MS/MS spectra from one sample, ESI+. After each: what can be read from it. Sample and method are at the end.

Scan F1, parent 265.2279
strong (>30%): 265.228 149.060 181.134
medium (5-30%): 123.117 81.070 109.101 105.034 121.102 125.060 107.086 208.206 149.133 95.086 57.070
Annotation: Ion formula probably C16H29N2O+. The call may need more than this one scan. Observed at 5.1 min.
Candidates for C16H28N2O [M+H]+, with the chance of each: CCCCCCCCCCC(=O)CCn1ccnc1 (in silico), p=7%; 1-imidazol-1-yltridecan-1-one, CCCCCCCCCCCCC(=O)n1ccnc1, p=6%; other, p=87%
Annotated peaks: 265.228 precursor; 208.206 C14H26N+ (loss of C2H3NO); 181.134 C10H17N2O+ (loss of C6H12); 149.133 C11H17+ (loss of C5H12N2O); 123.117 C9H15+ (loss of C7H14N2O); 121.102 C9H13+ (loss of C7H16N2O); 109.101 C8H13+ (loss of C8H16N2O); 107.086 C8H11+ (loss of C8H18N2O); 105.034 C7H5O+ (loss of C9H24N2); 95.086 C7H11+ (loss of C9H18N2O); 81.070 C6H9+ (loss of C10H20N2O); 57.070 C4H9+

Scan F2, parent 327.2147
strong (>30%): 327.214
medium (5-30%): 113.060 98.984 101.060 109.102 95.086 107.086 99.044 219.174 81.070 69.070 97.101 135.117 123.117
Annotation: Ion formula probably C16H32NaO5+. Another ion of the same compound would help confirm this. Observed at 5.1 min.
Annotated peaks: 327.214 precursor; 219.174 C15H23O+ (loss of CH9NaO4); 135.117 C10H15+ (loss of C6H17NaO5); 123.117 C9H15+; 113.060 C6H9O2+; 109.102 C8H13+; 107.086 C8H11+; 101.060 C5H9O2+; 99.044 C5H7O2+; 97.101 C7H13+; 95.086 C7H11+; 81.070 C6H9+; 69.070 C5H9+

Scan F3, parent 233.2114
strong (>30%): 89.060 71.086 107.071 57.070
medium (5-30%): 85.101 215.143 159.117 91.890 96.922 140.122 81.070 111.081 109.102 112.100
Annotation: [M+H]+ of C13H28O3; best candidate, uncertain: 2-(2-nonoxyethoxy)ethanol, CCCCCCCCCOCCOCCO. Observed at 5.1 min.
Candidates for C13H28O3 [M+H]+, with the chance of each: 2-(2-nonoxyethoxy)ethanol, CCCCCCCCCOCCOCCO, p=54%; 2-[2-(7-methyloctoxy)ethoxy]ethanol, CC(C)CCCCCCOCCOCCO, p=4%; other, p=42%
Annotated peaks: 111.081 C7H11O+ (loss of C6H18O2); 109.102 C8H13+ (loss of C5H16O3); 107.071 C4H11O3+ (loss of C9H18); 85.101 C6H13+ (loss of C7H16O3); 81.070 C6H9+ (loss of C7H20O3); 71.086 C5H11+ (loss of C8H18O3); 57.070 C4H9+ (loss of C9H20O3)

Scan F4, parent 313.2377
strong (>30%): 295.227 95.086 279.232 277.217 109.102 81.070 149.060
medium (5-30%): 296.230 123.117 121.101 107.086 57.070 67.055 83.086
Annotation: A weak lead: FA 18:2;O2, C18H32O4, [M+H]+. Observed at 5.1 min.
Annotated peaks: 295.227 C18H31O3+ (loss of H2O); 277.217 C18H29O2+ (loss of 2 H2O); 149.060 C9H9O2+ (loss of C9H24O2); 123.117 C9H15+ (loss of C9H18O4); 121.101 C9H13+ (loss of C9H20O4); 109.102 C8H13+; 107.086 C8H11+; 95.086 C7H11+; 83.086 C6H11+; 81.070 C6H9+; 67.055 C5H7+; 57.070 C4H9+

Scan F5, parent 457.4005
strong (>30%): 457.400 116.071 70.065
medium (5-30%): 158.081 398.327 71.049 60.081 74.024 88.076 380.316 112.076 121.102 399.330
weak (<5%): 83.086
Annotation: Mass differences fit C3H9N to 398.327. Ranked ion formulas (unconfirmed): C26H53N2O4+ (score 0.50, explains 81%). The first would be C26H52N2O4 as [M+H]+. Assuming C26H53N2O4+: peaks explained: 398.327 C23H44NO4+, 380.316 C23H42NO3+, 158.081 C7H12NO3+, 121.102 C9H13+, 116.071 C5H10NO2+, 112.076 C6H10NO+, 88.076 C4H10NO+, 83.086 C6H11+, 74.024 C2H4NO2+, 71.049 C4H7O+, 70.065 C4H8N+, 60.081 C3H10N+. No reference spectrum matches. Observed at 5.1 min.

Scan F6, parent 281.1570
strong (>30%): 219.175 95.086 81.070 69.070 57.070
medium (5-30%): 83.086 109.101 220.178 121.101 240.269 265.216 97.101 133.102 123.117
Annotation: By mass alone: 133.102 C10H13+, 123.117 C9H15+, 121.101 C9H13+, 109.101 C8H13+, 97.101 C7H13+, 95.086 C7H11+, 83.086 C6H11+, 81.070 C6H9+, 69.070 C5H9+, 57.070 C4H9+. No confident formula. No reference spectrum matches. Observed at 5.1 min.

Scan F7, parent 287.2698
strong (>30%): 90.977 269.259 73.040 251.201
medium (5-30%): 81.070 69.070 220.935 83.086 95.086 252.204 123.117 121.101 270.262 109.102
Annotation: Ion C16H35N2O2+, likely [M+H]+ of C16H34N2O2; structure open. Observed at 5.1 min.
Annotated peaks: 269.259 C16H33N2O+ (loss of H2O); 123.117 C9H15+ (loss of C7H20N2O2); 121.101 C9H13+ (loss of C7H22N2O2); 109.102 C8H13+ (loss of C8H22N2O2); 95.086 C7H11+ (loss of C9H24N2O2); 83.086 C6H11+; 81.070 C6H9+; 73.040 C2H5N2O+; 69.070 C5H9+

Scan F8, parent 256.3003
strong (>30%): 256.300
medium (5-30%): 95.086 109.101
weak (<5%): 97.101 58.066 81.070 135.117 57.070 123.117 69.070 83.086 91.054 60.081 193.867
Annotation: Ion formula probably C17H38N+. Observed at 5.1 min.
